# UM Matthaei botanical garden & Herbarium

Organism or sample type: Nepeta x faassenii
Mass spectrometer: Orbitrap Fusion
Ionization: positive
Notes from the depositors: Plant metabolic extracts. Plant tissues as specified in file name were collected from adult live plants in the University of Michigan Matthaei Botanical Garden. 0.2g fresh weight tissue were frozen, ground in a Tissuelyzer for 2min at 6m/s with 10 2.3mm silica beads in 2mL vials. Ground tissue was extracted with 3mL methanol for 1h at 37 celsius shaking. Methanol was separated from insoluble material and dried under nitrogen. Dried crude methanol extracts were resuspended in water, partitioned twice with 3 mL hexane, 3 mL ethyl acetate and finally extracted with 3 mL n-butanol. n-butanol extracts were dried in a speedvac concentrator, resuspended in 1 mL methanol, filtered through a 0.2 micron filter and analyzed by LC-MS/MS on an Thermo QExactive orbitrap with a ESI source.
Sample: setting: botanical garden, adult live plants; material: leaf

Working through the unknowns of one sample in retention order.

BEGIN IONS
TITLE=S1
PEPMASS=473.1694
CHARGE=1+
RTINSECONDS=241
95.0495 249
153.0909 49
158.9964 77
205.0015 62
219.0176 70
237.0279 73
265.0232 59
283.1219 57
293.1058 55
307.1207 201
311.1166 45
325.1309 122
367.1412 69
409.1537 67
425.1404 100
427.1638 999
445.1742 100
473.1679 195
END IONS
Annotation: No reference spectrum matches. Formula candidates: C19H29N4O8S+, score 0.12. Precursor loses CO to 445.1742, CH2O2 to 427.1638. Fragments with one fitting formula: 95.0495 C6H7O+.

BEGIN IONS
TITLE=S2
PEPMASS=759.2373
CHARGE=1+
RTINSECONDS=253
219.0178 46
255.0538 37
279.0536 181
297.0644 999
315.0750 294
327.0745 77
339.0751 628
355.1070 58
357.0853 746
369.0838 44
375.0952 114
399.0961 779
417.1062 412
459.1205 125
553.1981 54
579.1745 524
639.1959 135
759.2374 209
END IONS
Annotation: Ion formula probably C33H43O20+. A better scan would help confirm this.

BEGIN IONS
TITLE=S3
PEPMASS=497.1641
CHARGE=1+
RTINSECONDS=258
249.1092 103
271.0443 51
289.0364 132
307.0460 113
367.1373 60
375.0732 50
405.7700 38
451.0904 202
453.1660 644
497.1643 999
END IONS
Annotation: Ion formula probably C23H29O12+. A better scan would help confirm this.

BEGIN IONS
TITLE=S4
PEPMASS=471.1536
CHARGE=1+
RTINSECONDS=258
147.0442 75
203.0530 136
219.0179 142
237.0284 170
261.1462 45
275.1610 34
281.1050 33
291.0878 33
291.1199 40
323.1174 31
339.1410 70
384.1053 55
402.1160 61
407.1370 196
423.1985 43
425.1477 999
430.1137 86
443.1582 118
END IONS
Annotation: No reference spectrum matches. No formula scored well. Precursor loses CO to 443.1582, CH2O2 to 425.1477, CH2O2 + H2O to 407.1370.

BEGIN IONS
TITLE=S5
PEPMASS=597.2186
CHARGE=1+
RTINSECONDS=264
127.0391 90 C6H7O3+
167.0702 482 C9H11O3+
181.0495 577 C9H9O4+
187.0756 95 C12H11O2+
205.0863 42 C12H13O3+
219.1014 80 C13H15O3+
221.0804 114 C12H13O4+
231.0648 39
233.0807 790 C13H13O4+
245.0803 60 C14H13O4+
251.0913 63 C13H15O5+
263.0913 390 C14H15O5+
367.1166 70
387.1436 219 C21H23O7+
399.1437 195 C22H23O7+
417.1542 999 C22H25O8+
435.1711 38
537.2641 52
END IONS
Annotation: [M+H]+ of C28H36O14; a weak lead is COc1cc(C(=O)C2COC(c3cc(OC)c(OC4OC(CO)C(O)C(O)C4O)c(OC)c3)C2CO)cc(OC)c1O or something close to it. Likely class: Lignan glycosides. (p = 0.52)

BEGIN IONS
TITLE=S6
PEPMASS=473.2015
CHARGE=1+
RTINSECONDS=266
85.0291 95 C4H5O2+
95.0859 222 C7H11+
99.0443 105 C5H7O2+
113.0598 177 C6H9O2+
123.0806 278 C8H11O+
127.0388 124 C6H7O3+
135.1173 98 C10H15+
149.0963 376 C10H13O+
161.1320 94 C12H17+
163.1115 109 C11H15O+
189.1275 229 C13H17O+
203.0525 191
207.1377 879 C13H19O2+
225.1482 83 C13H21O3+
249.1454 85
311.1465 842
357.1522 999
455.2240 180
END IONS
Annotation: Ion C22H33O11+, likely [M+H]+ of C22H32O11; structure open. A better scan would help confirm this. (p = 0.84)

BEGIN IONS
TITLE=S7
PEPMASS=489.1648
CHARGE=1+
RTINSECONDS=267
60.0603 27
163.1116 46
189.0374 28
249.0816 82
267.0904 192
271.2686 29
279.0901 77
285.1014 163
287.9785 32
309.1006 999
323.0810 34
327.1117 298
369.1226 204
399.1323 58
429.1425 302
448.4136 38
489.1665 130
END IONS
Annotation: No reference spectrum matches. Formula candidates: C23H31NaO8P+, score 0.28. Precursor loses C2H4O2 to 429.1425, C6H10O5 to 327.1117, C6H12O6 to 309.1006.

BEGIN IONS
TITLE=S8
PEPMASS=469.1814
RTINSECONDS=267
191.0816 59 C10H11N2O2+
217.1217 47 C14H17O2+
218.1251 75
235.1331 70 C14H19O3+
236.1367 184
253.1434 117 C14H21O4+
254.1464 312
260.0912 93 C14H14NO4+
262.1074 74 C14H16NO4+
289.1179 74 C15H17N2O4+
290.1019 643 C15H16NO5+
307.1284 999 C15H19N2O5+
307.1627 63
325.1390 96 C15H21N2O6+
405.3154 79
423.3242 69
451.3201 70
469.1832 402 C21H29N2O10+ precursor
END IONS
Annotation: Ion formula probably C21H29N2O10+. A better scan would help confirm this. (p = 0.81)

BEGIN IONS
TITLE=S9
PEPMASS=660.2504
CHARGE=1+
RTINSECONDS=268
120.1287 29
137.0597 32
143.8191 30
163.0752 999 C10H11O2+
181.0858 762 C10H13O3+
241.0838 30
307.1172 246 C16H19O6+
325.1282 744 C16H21O7+
337.7012 32
343.1377 60 C16H23O8+
367.4189 36
379.1591 29
398.6996 29
635.5820 31
END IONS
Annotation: Ion formula probably C29H42NO16+. (p = 0.73)

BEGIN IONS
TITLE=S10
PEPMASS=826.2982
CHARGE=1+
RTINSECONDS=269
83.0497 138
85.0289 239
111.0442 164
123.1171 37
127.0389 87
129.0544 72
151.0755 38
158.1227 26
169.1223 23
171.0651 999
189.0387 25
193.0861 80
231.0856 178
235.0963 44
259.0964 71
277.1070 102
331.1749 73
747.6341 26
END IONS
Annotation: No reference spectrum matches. No formula scored well. Fragments with one fitting formula: 111.0442 C6H7O2+, 85.0289 C4H5O2+, 83.0497 C5H7O+.

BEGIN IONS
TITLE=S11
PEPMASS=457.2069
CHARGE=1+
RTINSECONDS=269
81.0706 106 C6H9+
83.0498 64 C5H7O+
85.0290 116 C4H5O2+
109.0286 68 C6H5O2+
109.0651 999 C7H9O+
109.1014 78 C8H13+
127.0391 171 C6H7O3+
133.1013 164 C10H13+
145.0493 59 C6H9O4+
149.0962 61 C10H13O+
149.1324 63 C11H17+
153.0910 83 C9H13O2+
173.1328 147 C13H17+
191.1430 489 C13H19O+
203.0525 61
209.1535 279 C13H21O2+
287.0367 69
289.0518 94
END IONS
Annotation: Ion C22H33O10+, likely [M+H]+ of C22H32O10; structure open. (p = 0.89).
Chance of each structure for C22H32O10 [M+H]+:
- CC1=CC(=O)CC(C)(C)C1C=CC(C)OC1OC(COC(=O)CC(=O)O)C(O)C(O)C1O (in silico), p=8%
- CC(=O)C=CC1=C(C)CC(OC2OC(COC(=O)CC(=O)O)C(O)C(O)C2O)CC1(C)C (in silico), p=4%
- none of these, p=88%

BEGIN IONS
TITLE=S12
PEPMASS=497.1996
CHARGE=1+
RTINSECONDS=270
163.0745 64 C10H11O2+
163.1346 42
165.0906 41 C10H13O2+
181.0494 387 C9H9O4+
181.0856 109 C10H13O3+
289.0527 82 C9H14NaO9+
333.6517 34
335.2231 61 C20H31O4+
383.0633 47
411.1982 92 C19H32NaO8+
453.2088 340 C21H34NaO9+
463.3652 41
497.1998 999 C22H34NaO11+ precursor
END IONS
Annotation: Ion C22H34NaO11+, likely [M+Na]+ of C22H34O11; structure open. A better scan would help confirm this. (p = 0.87)

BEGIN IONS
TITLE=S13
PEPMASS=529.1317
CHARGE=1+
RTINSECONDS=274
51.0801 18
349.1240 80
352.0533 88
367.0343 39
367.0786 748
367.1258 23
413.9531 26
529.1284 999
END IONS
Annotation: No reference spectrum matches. Formula candidates: C21H25N2O14+, score 0.16. Precursor loses C6H10O5 to 367.0786.

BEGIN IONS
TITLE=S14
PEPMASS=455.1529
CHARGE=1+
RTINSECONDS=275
85.0290 55 C4H5O2+
95.0859 36 C7H11+
115.0389 27 C5H7O3+
127.0388 44 C6H7O3+
147.1164 35 C11H15+
161.1328 87 C12H17+
179.0336 218 C9H7O4+
189.0887 190 C10H14NaO2+
189.1267 146 C13H17O+
207.1379 186 C13H19O2+
227.0522 30 C8H12NaO6+
259.0796 31 C9H16NaO7+
262.9995 27
271.0416 97 C9H12NaO8+
289.0529 122 C9H14NaO9+
409.1142 346
411.1633 174 C18H28NaO9+
455.1526 999 C19H28NaO11+ precursor
END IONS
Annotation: Ion formula probably C19H28NaO11+. (p = 0.74)

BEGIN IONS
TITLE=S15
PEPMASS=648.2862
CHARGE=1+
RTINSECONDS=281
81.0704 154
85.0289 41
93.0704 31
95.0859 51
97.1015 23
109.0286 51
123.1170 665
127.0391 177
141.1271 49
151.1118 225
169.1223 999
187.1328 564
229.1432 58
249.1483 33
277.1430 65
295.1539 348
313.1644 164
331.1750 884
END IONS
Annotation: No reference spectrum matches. Formula candidates: C29H46NO15+, score 0.82. Top candidate: [M+NH4]+ of C29H42O15. If C29H46NO15+: peaks explained: 331.1750 C16H27O7+, 313.1644 C16H25O6+, 295.1539 C16H23O5+, 277.1430 C16H21O4+, 229.1432 C12H21O4+, 187.1328 C10H19O3+, 169.1223 C10H17O2+, 151.1118 C10H15O+, 141.1271 C9H17O+, 127.0391 C6H7O3+, 123.1170 C9H15+, 109.0286 C6H5O2+, 95.0859 C7H11+, 85.0289 C4H5O2+, 81.0704 C6H9+.

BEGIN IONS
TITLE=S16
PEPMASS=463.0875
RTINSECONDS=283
163.0752 16
287.0547 999 C15H11O6+
299.0735 19
301.0704 257 C16H13O6+
349.0886 17
445.1479 11
END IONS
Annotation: [M+H]+ of C21H18O12; a weak lead is Scutellarein-7-glucuronide, O=C(O)C1OC(Oc2cc3oc(-c4ccc(O)cc4)cc(=O)c3c(O)c2O)C(O)C(O)C1O or something close to it. Likely class: Flavonoids. (p = 0.53).
Chance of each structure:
- Scutellarein-7-glucuronide, O=C(O)C1OC(Oc2cc3oc(-c4ccc(O)cc4)cc(=O)c3c(O)c2O)C(O)C(O)C1O as [M+H]+, p=53%
- O=C(O)C1OC(Oc2cc3c(O)cc(O)cc3[o+]c2-c2ccc(O)c(O)c2)C(O)C(O)C1O as [M]+, p=11%
- Luteolin 7-glucuronide, O=C(O)C1OC(Oc2cc(O)c3c(=O)cc(-c4ccc(O)c(O)c4)oc3c2)C(O)C(O)C1O as [M+H]+, p=7%
- none of these, p=29%

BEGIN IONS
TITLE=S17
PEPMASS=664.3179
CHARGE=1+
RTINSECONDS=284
81.0705 111 C6H9+
85.0290 28
95.0857 53 C7H11+
109.0286 54 C6H5O2+
123.1169 533 C9H15+
127.0391 161 C6H7O3+
137.0600 30
141.1273 55 C9H17O+
151.1117 196 C10H15O+
169.1222 909 C10H17O2+
187.1328 537 C10H19O3+
229.1429 73 C12H21O4+
249.1483 27
271.1543 24
277.1439 81 C16H21O4+
295.1536 332 C16H23O5+
313.1643 172 C16H25O6+
331.1749 999 C16H27O7+
END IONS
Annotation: Ion C30H50NO15+, likely [M+NH4]+ of C30H46O15; structure open. A better scan would help confirm this. (p = 0.72)

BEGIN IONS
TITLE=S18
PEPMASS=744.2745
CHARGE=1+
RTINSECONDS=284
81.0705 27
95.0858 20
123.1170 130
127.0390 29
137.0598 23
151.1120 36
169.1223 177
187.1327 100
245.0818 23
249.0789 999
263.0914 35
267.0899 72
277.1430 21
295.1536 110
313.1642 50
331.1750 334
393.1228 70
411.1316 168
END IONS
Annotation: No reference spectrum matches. Formula candidates: C33H46NO18+, score 0.11. Fragments with one fitting formula: 123.1170 C9H15+.

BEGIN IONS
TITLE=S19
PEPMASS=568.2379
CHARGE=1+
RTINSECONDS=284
85.0292 59 C4H5O2+
137.0597 397 C8H9O2+
167.0702 225 C9H11O3+
173.0598 127 C11H9O2+
175.0753 716 C11H11O2+
187.0756 188 C12H11O2+
189.0907 57 C12H13O2+
205.0858 999 C12H13O3+
217.0860 191 C13H13O3+
235.0962 415 C13H15O4+
247.0962 102 C14H15O4+
265.1065 276 C14H17O5+
301.1075 62 C17H17O5+
309.1104 55
321.1103 56
341.1382 73 C20H21O5+
353.1373 144
371.1483 236 C21H23O6+
END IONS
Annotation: [M+NH4]+ of C27H34O12; a weak lead is Isoeucommin A, COc1cc(C2OCC3C(c4cc(OC)c(O)c(OC)c4)OCC23)ccc1OC1OC(CO)C(O)C(O)C1O or something close to it. Likely class: Lignan glycosides. (p = 0.52).
Chance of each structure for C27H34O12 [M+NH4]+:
- Isoeucommin A, COc1cc(C2OCC3C(c4cc(OC)c(O)c(OC)c4)OCC23)ccc1OC1OC(CO)C(O)C(O)C1O, p=26%
- Eucommin A, COc1cc(C2OCC3C(c4cc(OC)c(OC5OC(CO)C(O)C(O)C5O)c(OC)c4)OCC23)ccc1O, p=11%
- none of these, p=63%

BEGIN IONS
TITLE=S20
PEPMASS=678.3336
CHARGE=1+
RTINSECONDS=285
81.0705 175 C6H9+
85.0289 39
95.0858 69 C7H11+
109.0288 50 C6H5O2+
111.0800 36
123.1170 748 C9H15+
127.0391 238 C6H7O3+
141.1274 36
151.1120 202 C10H15O+
169.1224 999 C10H17O2+
187.1329 659 C10H19O3+
229.1434 69 C12H21O4+
277.1441 53 C16H21O4+
295.1535 422 C16H23O5+
313.1645 225 C16H25O6+
331.1749 931 C16H27O7+
404.6779 45
456.3953 36
END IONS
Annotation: Ion formula probably C31H52NO15+. This ion alone may not settle the call. (p = 0.53)

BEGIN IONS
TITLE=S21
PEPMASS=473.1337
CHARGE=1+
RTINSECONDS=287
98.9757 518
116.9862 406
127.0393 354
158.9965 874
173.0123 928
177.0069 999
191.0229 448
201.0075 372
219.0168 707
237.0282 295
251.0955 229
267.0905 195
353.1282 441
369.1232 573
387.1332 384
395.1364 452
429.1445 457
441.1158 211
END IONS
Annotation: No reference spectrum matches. No formula scored well. Precursor loses CO2 to 429.1445, C3H2O3 to 387.1332. Fragments with one fitting formula: 127.0393 C6H7O3+.

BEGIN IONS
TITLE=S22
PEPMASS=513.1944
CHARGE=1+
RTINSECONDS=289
141.0520 19 C5H10NaO3+
163.1116 63 C11H15O+
227.0518 18 C8H12NaO6+
243.0470 28 C8H12NaO7+
245.0631 14 C8H14NaO7+
271.0428 48 C9H12NaO8+
287.0373 79 C9H12NaO9+
289.0528 104 C9H14NaO9+
315.0679 18 C11H16NaO9+
407.1664 41 C19H28NaO8+
409.1430 27
425.1363 30
427.1956 48
439.1567 25 C19H28NaO10+
451.1562 20 C20H28NaO10+
453.1364 58 C19H26NaO11+
469.2048 205 C21H34NaO10+
513.1942 999 C22H34NaO12+ precursor
END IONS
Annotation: Ion C22H34NaO12+, likely [M+Na]+ of C22H34O12; structure open. A better scan would help confirm this. (p = 0.87)

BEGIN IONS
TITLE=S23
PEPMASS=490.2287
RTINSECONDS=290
71.0498 412 C4H7O+
75.0447 42 C3H7O2+
83.0495 39
85.0289 999 C4H5O2+
87.0446 19
97.0289 17
111.0445 45 C6H7O2+
127.0390 49 C6H7O3+
129.0547 832 C6H9O3+
145.0493 39
146.0812 29
147.0652 373 C6H11O4+
163.0394 64 C9H7O3+
164.0918 119 C6H14NO4+
165.0907 150 C10H13O2+
175.0959 22
180.0869 19
255.0865 16
END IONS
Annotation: [M+NH4]+ of C22H32O11; a weak lead is Eugenol rutinoside, C=CCc1ccc(OC2OC(COC3OC(C)C(O)C(O)C3O)C(O)C(O)C2O)c(OC)c1 or something close to it. (p = 0.52).
Chance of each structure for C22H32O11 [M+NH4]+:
- Eugenol rutinoside, C=CCc1ccc(OC2OC(COC3OC(C)C(O)C(O)C3O)C(O)C(O)C2O)c(OC)c1, p=35%
- none of these, p=65%

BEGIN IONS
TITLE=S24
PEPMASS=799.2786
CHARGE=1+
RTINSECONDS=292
119.0909 62
162.0269 59
175.0367 90 C8H8NaO3+
199.8175 67
222.8362 69
244.1441 56 C14H21NaO2+•
245.9205 59
250.0448 65 C10H11NaO6+•
325.7576 62
465.0180 68
495.2698 63
602.1958 129 C28H35NaO13+•
637.2233 241 C32H38NaO12+
674.0320 84
799.2768 999 C38H48NaO17+ precursor
END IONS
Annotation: Ion C38H48NaO17+, likely [M+Na]+ of C38H48O17; structure open. Likely class: Lignan glycosides. A better scan would help confirm this. (p = 0.92)

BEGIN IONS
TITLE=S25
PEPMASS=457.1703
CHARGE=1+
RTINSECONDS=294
81.0340 32
85.0289 96 C4H5O2+
93.0703 50 C7H9+
97.0288 74 C5H5O2+
109.0286 43 C6H5O2+
115.0392 126 C5H7O3+
127.0391 178 C6H7O3+
135.0804 120 C9H11O+
137.0960 88 C9H13O+
145.0494 121 C6H9O4+
153.0911 71 C9H13O2+
163.0752 288 C10H11O2+
181.0858 999 C10H13O3+
243.0475 40 C8H12NaO7+
259.0810 67 C11H15O7+
287.0371 275 C9H12NaO9+
289.0529 43 C9H14NaO9+
457.1685 181 C19H30NaO11+ precursor
END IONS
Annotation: Ion C19H30NaO11+, likely [M+Na]+ of C19H30O11; structure open. This ion alone may not settle the call. (p = 0.83)
